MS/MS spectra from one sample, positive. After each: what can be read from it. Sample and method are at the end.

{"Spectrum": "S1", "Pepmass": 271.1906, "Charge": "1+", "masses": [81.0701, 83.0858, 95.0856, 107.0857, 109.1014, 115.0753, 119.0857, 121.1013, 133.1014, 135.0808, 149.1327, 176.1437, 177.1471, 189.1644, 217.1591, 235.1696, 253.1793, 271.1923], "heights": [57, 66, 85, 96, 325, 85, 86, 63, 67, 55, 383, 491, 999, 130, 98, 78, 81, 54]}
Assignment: By mass alone: 149.1327 C11H17+, 121.1013 C9H13+, 115.0753 C6H11O2+, 109.1014 C8H13+, 107.0857 C8H11+, 95.0856 C7H11+, 83.0858 C6H11+, 81.0701 C6H9+. tR 7.7 min.

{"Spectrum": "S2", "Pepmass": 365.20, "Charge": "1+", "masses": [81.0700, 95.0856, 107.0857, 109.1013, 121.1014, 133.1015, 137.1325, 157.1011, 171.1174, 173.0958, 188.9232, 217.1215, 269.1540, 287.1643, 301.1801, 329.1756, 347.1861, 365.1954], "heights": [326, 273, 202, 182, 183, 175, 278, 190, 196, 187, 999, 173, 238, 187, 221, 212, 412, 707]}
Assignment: Probably not a sample metabolite as such: calcium adduct ion, CaC16H36NO3Cl+. This scan alone may not settle the call. Estimated probability 0.69. tR 7.7 min.

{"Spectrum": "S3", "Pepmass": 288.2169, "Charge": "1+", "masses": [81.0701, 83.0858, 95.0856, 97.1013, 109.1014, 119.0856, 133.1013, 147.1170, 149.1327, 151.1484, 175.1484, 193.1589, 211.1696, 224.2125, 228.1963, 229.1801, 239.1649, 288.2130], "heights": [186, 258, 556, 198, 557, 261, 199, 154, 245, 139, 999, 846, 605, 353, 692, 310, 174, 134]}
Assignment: By mass alone: 151.1484 C11H19+, 109.1014 C8H13+, 97.1013 C7H13+, 95.0856 C7H11+, 83.0858 C6H11+, 81.0701 C6H9+. tR 7.8 min.

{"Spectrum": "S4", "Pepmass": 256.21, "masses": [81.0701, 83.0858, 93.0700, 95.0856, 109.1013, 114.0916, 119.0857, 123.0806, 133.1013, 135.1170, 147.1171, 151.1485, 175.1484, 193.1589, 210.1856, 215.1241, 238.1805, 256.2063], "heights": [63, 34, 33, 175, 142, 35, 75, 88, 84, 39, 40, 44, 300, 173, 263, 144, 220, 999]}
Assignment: By mass alone: 151.1485 C11H19+, 109.1013 C8H13+, 95.0856 C7H11+, 83.0858 C6H11+, 81.0701 C6H9+. tR 7.8 min.

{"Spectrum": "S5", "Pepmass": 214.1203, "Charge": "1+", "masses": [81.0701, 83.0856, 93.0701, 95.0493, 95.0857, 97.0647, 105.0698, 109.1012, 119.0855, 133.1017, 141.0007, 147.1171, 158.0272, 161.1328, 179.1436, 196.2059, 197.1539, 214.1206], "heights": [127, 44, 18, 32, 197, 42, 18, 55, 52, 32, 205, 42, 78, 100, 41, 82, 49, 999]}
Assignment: By mass alone: 161.1328 C12H17+, 147.1171 C11H15+, 133.1017 C10H13+, 119.0855 C9H11+, 109.1012 C8H13+, 105.0698 C8H9+, 97.0647 C6H9O+, 95.0857 C7H11+, 95.0493 C6H7O+, 93.0701 C7H9+, 83.0856 C6H11+, 81.0701 C6H9+. tR 7.8 min.

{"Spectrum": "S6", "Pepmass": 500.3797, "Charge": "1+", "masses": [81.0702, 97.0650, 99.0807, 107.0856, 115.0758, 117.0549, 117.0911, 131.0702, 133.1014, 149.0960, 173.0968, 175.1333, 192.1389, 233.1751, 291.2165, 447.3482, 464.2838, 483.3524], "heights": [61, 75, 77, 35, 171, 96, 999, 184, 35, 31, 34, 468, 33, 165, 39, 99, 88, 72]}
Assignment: By mass alone: 131.0702 C6H11O3+, 117.0911 C6H13O2+, 117.0549 C5H9O3+, 115.0758 C6H11O2+, 99.0807 C6H11O+, 97.0650 C6H9O+, 81.0702 C6H9+. tR 7.8 min.

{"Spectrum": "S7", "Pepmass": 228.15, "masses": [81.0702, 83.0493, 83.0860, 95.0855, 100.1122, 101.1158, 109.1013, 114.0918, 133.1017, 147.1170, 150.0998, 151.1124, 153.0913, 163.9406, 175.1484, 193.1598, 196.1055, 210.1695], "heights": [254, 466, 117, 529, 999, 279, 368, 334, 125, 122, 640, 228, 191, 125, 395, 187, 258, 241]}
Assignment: By mass alone: 151.1124 C10H15O+, 147.1170 C11H15+, 133.1017 C10H13+, 109.1013 C8H13+, 100.1122 C6H14N+, 95.0855 C7H11+, 83.0860 C6H11+, 81.0702 C6H9+. tR 7.9 min.

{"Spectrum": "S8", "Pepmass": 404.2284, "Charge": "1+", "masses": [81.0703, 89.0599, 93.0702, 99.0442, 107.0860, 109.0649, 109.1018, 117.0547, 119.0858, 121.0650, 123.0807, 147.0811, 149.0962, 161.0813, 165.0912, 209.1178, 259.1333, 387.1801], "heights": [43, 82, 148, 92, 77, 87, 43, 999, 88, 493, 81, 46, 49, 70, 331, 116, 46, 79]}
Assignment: By mass alone: 161.0813 C7H13O4+, 123.0807 C8H11O+, 121.0650 C8H9O+, 119.0858 C9H11+, 117.0547 C5H9O3+, 109.0649 C7H9O+, 107.0860 C8H11+, 99.0442 C5H7O2+, 93.0702 C7H9+, 89.0599 C4H9O2+. tR 7.9 min.

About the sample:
Source given for the study: environmental samples
Instrument: Q Exactive
This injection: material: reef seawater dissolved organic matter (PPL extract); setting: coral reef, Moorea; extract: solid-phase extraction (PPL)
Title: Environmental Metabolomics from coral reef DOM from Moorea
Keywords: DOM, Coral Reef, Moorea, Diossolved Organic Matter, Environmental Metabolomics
